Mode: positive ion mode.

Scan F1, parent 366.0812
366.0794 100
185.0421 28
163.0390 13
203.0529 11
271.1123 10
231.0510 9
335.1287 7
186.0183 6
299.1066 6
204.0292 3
Probably not a sample metabolite as such: calcium adduct ion, CaC16H22O5S+. Estimated probability 0.51. Eluted at 1.7 min.

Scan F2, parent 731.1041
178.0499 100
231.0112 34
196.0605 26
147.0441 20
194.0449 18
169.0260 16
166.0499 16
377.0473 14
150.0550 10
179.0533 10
Tentative composition C30H28NaO20+. This ion alone may not settle the call. Much of the strong signal is not assigned to this ion. Eluted at 2.0 min.

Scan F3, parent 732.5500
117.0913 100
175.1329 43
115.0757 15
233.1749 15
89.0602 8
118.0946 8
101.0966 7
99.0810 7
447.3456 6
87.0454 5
Tentatively PPG (12), CC(O)COC(C)COC(C)COC(C)COC(C)COC(C)COC(C)COC(C)COC(C)COC(C)COC(C)COC(C)CO (C36H74O13, [M+NH4]+). Estimated probability 0.69. Eluted at 5.0 min.
Chance of each structure for C36H74O13 [M+NH4]+: 69% PPG (12), CC(O)COC(C)COC(C)COC(C)COC(C)COC(C)COC(C)COC(C)COC(C)COC(C)COC(C)COC(C)CO; 5% OCCCOCCCOCCCOCCCOCCCOCCCOCCCOCCCOCCCOCCCOCCCOCCCO; 26% something else
Assigned peaks: 89.0602 C4H9O2+; 99.0810 C6H11O+; 101.0966 C6H13O+; 115.0757 C6H11O2+; 117.0913 C6H13O2+; 175.1329 C9H19O3+; 233.1749 C12H25O4+

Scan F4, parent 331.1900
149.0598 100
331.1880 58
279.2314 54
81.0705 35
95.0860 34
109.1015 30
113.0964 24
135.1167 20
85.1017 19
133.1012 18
Tentative composition C18H28NaO4+. Estimated probability 0.56. Eluted at 5.0 min.
Assigned peaks: 81.0705 C6H9+; 85.1017 C6H13+; 95.0860 C7H11+; 109.1015 C8H13+; 113.0964 C7H13O+; 133.1012 C10H13+; 135.1167 C10H15+; 149.0598 C9H9O2+; 331.1880 precursor

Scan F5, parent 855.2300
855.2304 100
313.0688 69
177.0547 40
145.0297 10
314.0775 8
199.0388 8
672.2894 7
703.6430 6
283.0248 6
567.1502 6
Tentative composition C39H44NaO20+. This ion alone may not settle the call. Estimated probability 0.73. Eluted at 4.1 min.
Assigned peaks: 145.0297 C9H5O2+; 177.0547 C10H9O3+; 199.0388 C12H7O3+; 313.0688 C15H14NaO6+; 314.0775 C15H15NaO6+•; 855.2304 precursor

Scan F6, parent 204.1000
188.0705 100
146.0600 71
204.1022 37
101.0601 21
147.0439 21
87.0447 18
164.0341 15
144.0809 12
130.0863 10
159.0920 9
C12H14NO2+; most likely C12H13NO2 as [M+H]+. No structure assigned. Estimated probability 0.76. Eluted at 0.9 min.
Assigned peaks: 87.0447 C4H7O2+; 101.0601 C5H9O2+; 144.0809 C10H10N+ (loss of C2H4O2); 146.0600 C9H8NO+ (loss of C3H6O); 147.0439 C9H7O2+ (loss of C3H7N); 188.0705 C11H10NO2+ (loss of CH4); 204.1022 precursor

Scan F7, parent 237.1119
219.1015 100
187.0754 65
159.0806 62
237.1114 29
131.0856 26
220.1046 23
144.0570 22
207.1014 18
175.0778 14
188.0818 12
C13H17O4+; most likely C13H16O4 as [M+H]+. No structure assigned. Estimated probability 0.81. Eluted at 2.7 min.
Assigned peaks: 131.0856 C10H11+; 144.0570 C10H8O+•; 159.0806 C11H11O+ (loss of C2H6O3); 187.0754 C12H11O2+ (loss of CH6O2); 207.1014 C12H15O3+ (loss of CH2O); 219.1015 C13H15O3+ (loss of H2O); 237.1114 precursor

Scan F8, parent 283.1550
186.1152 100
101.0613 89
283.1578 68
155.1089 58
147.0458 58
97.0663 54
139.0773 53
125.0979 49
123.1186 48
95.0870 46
No formula scored well. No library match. Eluted at 3.0 min.

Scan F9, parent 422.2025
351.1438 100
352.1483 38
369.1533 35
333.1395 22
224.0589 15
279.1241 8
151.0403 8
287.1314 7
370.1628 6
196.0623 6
Tentative composition C18H32NO10+. Eluted at 2.9 min.

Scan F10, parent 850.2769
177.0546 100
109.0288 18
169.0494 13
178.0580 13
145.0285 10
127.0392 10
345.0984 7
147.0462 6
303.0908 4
C39H48NO20+; most likely C39H44O20 as [M+NH4]+. No structure assigned. Estimated probability 0.74. Eluted at 4.2 min.
Assigned peaks: 109.0288 C6H5O2+; 127.0392 C6H7O3+; 145.0285 C9H5O2+; 169.0494 C8H9O4+; 177.0546 C10H9O3+; 345.0984 C18H17O7+

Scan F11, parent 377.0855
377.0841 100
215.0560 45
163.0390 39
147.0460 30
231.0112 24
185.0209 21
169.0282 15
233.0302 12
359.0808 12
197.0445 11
Tentatively Chlorogenic Acid, O=C(C=Cc1ccc(O)c(O)c1)OC1CC(O)(C(=O)O)CC(O)C1O (C16H18O9, [M+Na]+). Class: Organooxygen compounds. Estimated probability 0.53. Eluted at 1.2 min.
Chance of each structure for C16H18O9 [M+Na]+: 53% Chlorogenic Acid, O=C(C=Cc1ccc(O)c(O)c1)OC1CC(O)(C(=O)O)CC(O)C1O; 13% Cryptochlorogenic acid, O=C(C=Cc1ccc(O)c(O)c1)OC1C(O)CC(O)(C(=O)O)CC1O; 6% 1-Caffeoylquinic acid, O=C(C=Cc1ccc(O)c(O)c1)OC1(C(=O)O)CC(O)C(O)C(O)C1; 5% O=C(C=Cc1ccc(O)c(O)c1)OC1CC(O)C(C(=O)O)C(O)C1O; 4% O=C(C=Cc1cccc(O)c1O)OC1C(O)CC(O)(C(=O)O)CC1O; 19% something else
Assigned peaks: 163.0390 C9H7O3+; 185.0209 C9H6NaO3+; 197.0445 C9H9O5+; 215.0560 C9H11O6+; 231.0112 C6H8NaO8+; 233.0302 C8H9O8+; 377.0841 precursor

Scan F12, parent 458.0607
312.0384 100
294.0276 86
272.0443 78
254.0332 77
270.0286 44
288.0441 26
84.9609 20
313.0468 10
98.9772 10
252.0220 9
Candidate ion formulas, none certain: C18H21ClN3O5S2+ 0.14. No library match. Eluted at 1.6 min.

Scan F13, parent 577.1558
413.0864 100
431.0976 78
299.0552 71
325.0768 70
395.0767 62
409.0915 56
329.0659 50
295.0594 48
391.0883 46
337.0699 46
C27H29O14+; most likely C27H28O14 as [M+H]+. No structure assigned. Estimated probability 0.79. Eluted at 2.8 min.
Assigned peaks: 299.0552 C16H11O6+; 325.0768 C11H17O11+; 329.0659 C17H13O7+; 391.0883 C15H19O12+; 395.0767 C21H15O8+; 409.0915 C22H17O8+; 413.0864 C21H17O9+; 431.0976 C21H19O10+

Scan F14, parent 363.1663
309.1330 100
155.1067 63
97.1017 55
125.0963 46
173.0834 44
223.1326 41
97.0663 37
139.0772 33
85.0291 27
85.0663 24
Tentative composition C16H27O9+. This ion alone may not settle the call. Estimated probability 0.56. Eluted at 3.0 min.
Assigned peaks: 85.0291 C4H5O2+; 97.1017 C7H13+; 125.0963 C8H13O+; 155.1067 C9H15O2+; 223.1326 C13H19O3+; 309.1330 C16H21O6+ (loss of 3 H2O)

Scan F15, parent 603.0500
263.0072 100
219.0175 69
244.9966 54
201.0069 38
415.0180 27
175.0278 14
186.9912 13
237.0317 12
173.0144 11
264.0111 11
Candidate ion formulas, none certain: C27H20N2NaO9S2+ 0.12. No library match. Eluted at 0.7 min.

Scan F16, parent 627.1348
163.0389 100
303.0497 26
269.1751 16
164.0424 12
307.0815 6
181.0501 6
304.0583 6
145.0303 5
Tentatively O=C(C=Cc1ccc(O)c(O)c1)OCC1OC(Oc2ccc(-c3oc4cc(O)cc(O)c4c(=O)c3O)cc2O)C(O)C(O)C1O or a related isomer (C30H26O15, [M+H]+). Class: Flavonoids. Estimated probability 0.52. Eluted at 3.0 min.
Assigned peaks: 163.0389 C9H7O3+; 181.0501 C9H9O4+; 303.0497 C15H11O7+; 307.0815 C15H15O7+

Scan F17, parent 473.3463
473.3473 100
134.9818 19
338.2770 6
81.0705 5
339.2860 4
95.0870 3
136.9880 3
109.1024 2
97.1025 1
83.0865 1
Tentative composition C24H50NaO7+. This ion alone may not settle the call. Eluted at 5.4 min.

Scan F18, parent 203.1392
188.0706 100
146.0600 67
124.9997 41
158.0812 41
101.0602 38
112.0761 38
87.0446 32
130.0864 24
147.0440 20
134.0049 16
Precursor loses C2H7N to 158.0812, C3H9NO2 to 112.0761. By mass alone: 130.0864 C6H12NO2+, 112.0761 C6H10NO+, 101.0602 C5H9O2+, 87.0446 C4H7O2+. No formula scored well. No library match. Eluted at 0.6 min.

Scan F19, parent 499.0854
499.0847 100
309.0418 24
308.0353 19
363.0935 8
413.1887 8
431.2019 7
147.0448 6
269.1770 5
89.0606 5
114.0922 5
Tentative composition C22H20NaO12+. Eluted at 3.0 min.

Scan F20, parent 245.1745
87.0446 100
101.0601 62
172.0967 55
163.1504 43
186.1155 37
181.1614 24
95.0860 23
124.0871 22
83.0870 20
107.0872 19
Composition C13H25O4+; not identified further. This ion alone may not settle the call. Eluted at 4.3 min.

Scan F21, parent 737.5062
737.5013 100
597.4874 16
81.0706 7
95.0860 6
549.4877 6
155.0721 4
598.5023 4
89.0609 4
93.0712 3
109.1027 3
Tentative composition C36H74NaO13+. This ion alone may not settle the call. Eluted at 5.0 min.

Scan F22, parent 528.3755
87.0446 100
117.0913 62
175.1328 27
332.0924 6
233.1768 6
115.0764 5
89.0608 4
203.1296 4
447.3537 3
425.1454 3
By mass alone: 117.0913 C6H13O2+, 87.0446 C4H7O2+. No formula scored well. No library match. Eluted at 4.6 min.

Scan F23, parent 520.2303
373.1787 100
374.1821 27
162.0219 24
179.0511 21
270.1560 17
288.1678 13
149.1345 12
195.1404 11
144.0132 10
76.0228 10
C22H38N3O9S+; most likely C22H37N3O9S as [M+H]+. No structure assigned. Estimated probability 0.89. Eluted at 2.8 min.
Assigned peaks: 162.0219 C5H8NO3S+; 179.0511 C8H9N3S+•; 270.1560 C10H24NO7+; 373.1787 C17H29N2O5S+

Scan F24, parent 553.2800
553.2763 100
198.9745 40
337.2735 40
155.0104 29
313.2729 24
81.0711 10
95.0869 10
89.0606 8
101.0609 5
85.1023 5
By mass alone: 89.0606 C4H9O2+. Often a marker: 89.0606 (polyethylene glycol unit); isomers are possible. No formula scored well. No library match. Eluted at 5.1 min.

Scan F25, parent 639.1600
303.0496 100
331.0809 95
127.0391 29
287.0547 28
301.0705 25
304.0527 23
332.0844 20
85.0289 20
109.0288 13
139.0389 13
By mass alone: 127.0391 C6H7O3+, 109.0288 C6H5O2+, 85.0289 C4H5O2+. No formula scored well. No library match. Eluted at 2.6 min.

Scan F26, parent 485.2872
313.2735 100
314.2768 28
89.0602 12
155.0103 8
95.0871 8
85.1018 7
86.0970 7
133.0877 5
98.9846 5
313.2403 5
Tentatively the lipid LPG 16:0 (C22H45O9P, [M+H]+). Estimated probability 0.68. Eluted at 5.3 min.
Assigned peaks: 85.1018 C6H13+; 89.0602 C4H9O2+; 98.9846 H4O4P+; 155.0103 C3H8O5P+; 313.2735 C19H37O3+

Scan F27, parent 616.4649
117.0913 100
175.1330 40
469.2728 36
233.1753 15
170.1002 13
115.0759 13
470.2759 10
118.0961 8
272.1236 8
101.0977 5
[M+NH4]+ of C30H62O11, probably PPG (10), CC(O)COC(C)COC(C)COC(C)COC(C)COC(C)COC(C)COC(C)COC(C)COC(C)CO. Estimated probability 0.76. Eluted at 4.5 min.
Chance of each structure for C30H62O11 [M+NH4]+: 76% PPG (10), CC(O)COC(C)COC(C)COC(C)COC(C)COC(C)COC(C)COC(C)COC(C)COC(C)CO; 24% something else
Assigned peaks: 115.0759 C6H11O2+; 117.0913 C6H13O2+; 175.1330 C9H19O3+; 233.1753 C12H25O4+

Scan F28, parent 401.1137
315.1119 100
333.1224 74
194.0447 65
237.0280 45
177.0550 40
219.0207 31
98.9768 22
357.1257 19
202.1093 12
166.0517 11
Precursor loses CO2 to 357.1257. No formula scored well. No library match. Eluted at 3.0 min.

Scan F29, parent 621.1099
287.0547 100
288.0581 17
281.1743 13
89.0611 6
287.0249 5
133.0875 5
C27H25O17+; most likely C27H25O17 as [M]+. No structure assigned. Estimated probability 0.79. Eluted at 3.2 min.
Chance of each structure for C27H25O17 [M]+: 9% Cyanidin 3-(3'',6''-dimalonylglucoside), O=C(O)CC(=O)OCC1OC(Oc2cc3c(O)cc(O)cc3[o+]c2-c2ccc(O)c(O)c2)C(O)C(OC(=O)CC(=O)O)C1O; 7% O=C(O)CC(=O)OC1OC(CO)C(Oc2cc3c(O)cc(O)cc3[o+]c2-c2ccc(O)c(O)c2)C(O)C1OC(=O)CC(=O)O; 84% something else
Assigned peaks: 287.0249 C7H11O12+; 287.0547 C15H11O6+

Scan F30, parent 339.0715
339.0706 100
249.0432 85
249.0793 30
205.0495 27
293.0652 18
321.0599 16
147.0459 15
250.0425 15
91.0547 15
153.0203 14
Composition C15H15O9+; not identified further. A better scan would help confirm this. Eluted at 2.3 min.

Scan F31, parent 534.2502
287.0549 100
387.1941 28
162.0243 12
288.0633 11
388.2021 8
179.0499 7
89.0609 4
C23H40N3O9S+; most likely C23H39N3O9S as [M+H]+. No structure assigned. Class: Carboxylic acids and derivatives. A better scan would help confirm this. Estimated probability 0.78. Eluted at 3.3 min.
Assigned peaks: 162.0243 C8H6N2S+•; 388.2021 C15H34NO8S+

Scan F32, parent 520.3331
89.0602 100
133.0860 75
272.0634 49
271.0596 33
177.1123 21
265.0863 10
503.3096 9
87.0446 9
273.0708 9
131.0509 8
[M+NH4]+ of C22H46O12, probably undecaethylene glycol, OCCOCCOCCOCCOCCOCCOCCOCCOCCOCCOCCO. Class: Organooxygen compounds. Estimated probability 0.75. Eluted at 2.3 min.
Chance of each structure for C22H46O12 [M+NH4]+: 75% undecaethylene glycol, OCCOCCOCCOCCOCCOCCOCCOCCOCCOCCOCCO; 25% something else
Assigned peaks: 87.0446 C4H7O2+; 89.0602 C4H9O2+ (*CCOCCO); 133.0860 C6H13O3+ (*CCOCCOCCO); 177.1123 C8H17O4+ (*CCOCCOCCOCCO)

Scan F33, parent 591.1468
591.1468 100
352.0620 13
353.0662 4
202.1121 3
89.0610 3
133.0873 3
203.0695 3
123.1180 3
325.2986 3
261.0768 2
Tentative composition C29H28NaO12+. A better scan would help confirm this. Estimated probability 0.78. Eluted at 4.2 min.
Chance of each structure for C29H28O12 [M+Na]+: 20% CCOC(=O)C(Oc1cc(-c2oc3cc(OC)cc(O)c3c(=O)c2OC)ccc1O)C(O)c1ccc(O)c(OC)c1; 80% something else
Assigned peaks: 123.1180 C9H15+; 261.0768 C14H13O5+; 591.1468 precursor

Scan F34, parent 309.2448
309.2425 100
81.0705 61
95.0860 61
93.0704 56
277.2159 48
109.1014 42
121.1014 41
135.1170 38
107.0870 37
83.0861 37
By mass alone: 109.1014 C8H13+, 95.0860 C7H11+, 93.0704 C7H9+, 83.0861 C6H11+, 81.0705 C6H9+. No formula scored well. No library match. Eluted at 5.3 min.

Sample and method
Organism: Zea mays
Instrument: Q-Exactive
Study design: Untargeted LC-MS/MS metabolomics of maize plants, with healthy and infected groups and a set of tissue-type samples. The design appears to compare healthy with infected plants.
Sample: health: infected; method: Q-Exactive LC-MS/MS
Study: 3D-Maize I
Keywords: Maize, Metabolomics, LC-MS/MS
MassIVE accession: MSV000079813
